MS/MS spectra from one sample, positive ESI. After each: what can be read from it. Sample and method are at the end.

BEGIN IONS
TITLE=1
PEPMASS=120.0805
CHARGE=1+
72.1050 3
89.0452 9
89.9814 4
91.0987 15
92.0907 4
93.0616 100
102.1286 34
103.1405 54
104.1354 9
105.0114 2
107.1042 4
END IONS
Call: Ion formula probably C8H10N+. This scan alone may not settle the call. Some main peaks are unassigned, so the spectrum may be mixed. Elutes at 496 s.

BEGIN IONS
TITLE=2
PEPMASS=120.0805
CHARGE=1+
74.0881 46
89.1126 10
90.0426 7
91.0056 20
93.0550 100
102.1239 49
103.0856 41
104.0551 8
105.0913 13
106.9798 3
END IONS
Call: Ion formula probably C8H10N+. This scan alone may not settle the call. Some main peaks are unassigned, so the spectrum may be mixed. Elutes at 498 s.

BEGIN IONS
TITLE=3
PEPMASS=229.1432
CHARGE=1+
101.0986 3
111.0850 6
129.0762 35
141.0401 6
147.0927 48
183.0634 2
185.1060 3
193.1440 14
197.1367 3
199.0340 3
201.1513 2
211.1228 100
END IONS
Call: Ion formula C12H21O4+; adduct and structure open. This scan alone may not settle the call. Some main peaks are unassigned, so the spectrum may be mixed. Elutes at 497 s.

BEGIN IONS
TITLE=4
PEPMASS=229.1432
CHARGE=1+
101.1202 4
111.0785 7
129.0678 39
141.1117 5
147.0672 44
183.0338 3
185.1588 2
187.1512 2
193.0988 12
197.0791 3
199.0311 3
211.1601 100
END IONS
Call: Ion formula probably C12H21O4+. This scan alone may not settle the call. Some main peaks are unassigned, so the spectrum may be mixed. Elutes at 496 s.

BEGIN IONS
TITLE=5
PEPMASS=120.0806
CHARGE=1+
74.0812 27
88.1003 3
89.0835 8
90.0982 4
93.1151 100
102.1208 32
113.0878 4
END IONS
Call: Ion formula probably C8H10N+. This scan alone may not settle the call. Some main peaks are unassigned, so the spectrum may be mixed. Elutes at 497 s.

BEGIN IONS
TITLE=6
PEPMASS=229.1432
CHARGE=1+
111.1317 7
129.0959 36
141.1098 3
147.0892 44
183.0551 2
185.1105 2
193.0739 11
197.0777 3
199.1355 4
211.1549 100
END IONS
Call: Ion formula probably C12H21O4+. This scan alone may not settle the call. Some main peaks are unassigned, so the spectrum may be mixed. Elutes at 498 s.

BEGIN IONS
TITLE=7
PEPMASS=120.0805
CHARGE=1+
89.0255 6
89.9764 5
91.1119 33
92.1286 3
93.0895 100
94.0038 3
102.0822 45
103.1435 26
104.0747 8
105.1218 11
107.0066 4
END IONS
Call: Ion formula probably C8H10N+. This scan alone may not settle the call. Some main peaks are unassigned, so the spectrum may be mixed. Elutes at 499 s.

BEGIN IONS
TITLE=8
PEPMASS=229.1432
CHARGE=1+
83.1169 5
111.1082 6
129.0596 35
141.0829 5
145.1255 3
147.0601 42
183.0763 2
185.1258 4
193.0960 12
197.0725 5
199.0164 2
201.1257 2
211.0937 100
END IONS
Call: Ion formula C12H21O4+; adduct and structure open. This scan alone may not settle the call. Some main peaks are unassigned, so the spectrum may be mixed. Elutes at 499 s.

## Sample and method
Species: Homo sapiens
Mass spectrometer: LTQ Orbitrap Velos (Thermo Scientific)
Study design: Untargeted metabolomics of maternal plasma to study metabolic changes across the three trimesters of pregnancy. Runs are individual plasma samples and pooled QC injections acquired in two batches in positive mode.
Material: maternal plasma
Study: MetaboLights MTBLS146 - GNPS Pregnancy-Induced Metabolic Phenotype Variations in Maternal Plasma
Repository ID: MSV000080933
